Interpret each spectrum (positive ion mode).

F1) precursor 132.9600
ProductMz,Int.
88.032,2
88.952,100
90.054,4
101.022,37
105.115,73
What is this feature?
Reads as inorganic or metal-containing ion. This scan alone may not settle the call. Confidence 0.78. Retention time: 11.2 min.

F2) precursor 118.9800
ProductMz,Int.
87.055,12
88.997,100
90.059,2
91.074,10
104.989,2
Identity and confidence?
Reads as inorganic or metal-containing ion. This scan alone may not settle the call. Confidence 0.78. Retention time: 11.1 min.

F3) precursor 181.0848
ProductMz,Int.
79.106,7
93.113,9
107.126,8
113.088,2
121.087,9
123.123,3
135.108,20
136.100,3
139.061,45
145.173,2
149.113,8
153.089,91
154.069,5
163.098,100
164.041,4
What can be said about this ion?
Tentative composition C10H13O3+. This scan alone may not settle the call. Some main peaks are unassigned, so the spectrum may be mixed. Retention time: 11.2 min.

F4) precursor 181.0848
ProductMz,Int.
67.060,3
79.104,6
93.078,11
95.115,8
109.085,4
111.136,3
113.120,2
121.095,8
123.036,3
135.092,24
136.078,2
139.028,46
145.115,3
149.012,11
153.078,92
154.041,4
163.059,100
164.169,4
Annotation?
Tentative composition C10H13O3+. This scan alone may not settle the call. Some main peaks are unassigned, so the spectrum may be mixed. Retention time: 11.2 min.

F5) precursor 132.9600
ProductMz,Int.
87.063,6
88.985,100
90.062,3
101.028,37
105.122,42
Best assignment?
Reads as inorganic or metal-containing ion. This scan alone may not settle the call. Confidence 0.78. Retention time: 11.2 min.

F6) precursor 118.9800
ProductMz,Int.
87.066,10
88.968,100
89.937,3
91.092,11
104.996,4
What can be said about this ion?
Reads as inorganic or metal-containing ion. This scan alone may not settle the call. Confidence 0.78. Retention time: 11.2 min.

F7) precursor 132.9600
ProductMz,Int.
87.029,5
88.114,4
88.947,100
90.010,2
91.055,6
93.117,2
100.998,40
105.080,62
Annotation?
Reads as inorganic or metal-containing ion. This scan alone may not settle the call. Confidence 0.78. Retention time: 11.2 min.

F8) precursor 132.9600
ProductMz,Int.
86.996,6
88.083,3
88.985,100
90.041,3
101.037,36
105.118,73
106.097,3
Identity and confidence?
Reads as inorganic or metal-containing ion. This scan alone may not settle the call. Confidence 0.78. Retention time: 11.2 min.

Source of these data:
Source: Homo sapiens
Acquired on: LTQ Orbitrap Velos (Thermo Scientific)
Study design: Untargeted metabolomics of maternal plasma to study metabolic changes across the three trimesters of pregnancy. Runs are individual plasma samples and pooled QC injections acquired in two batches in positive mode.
This injection: material: maternal plasma
Title: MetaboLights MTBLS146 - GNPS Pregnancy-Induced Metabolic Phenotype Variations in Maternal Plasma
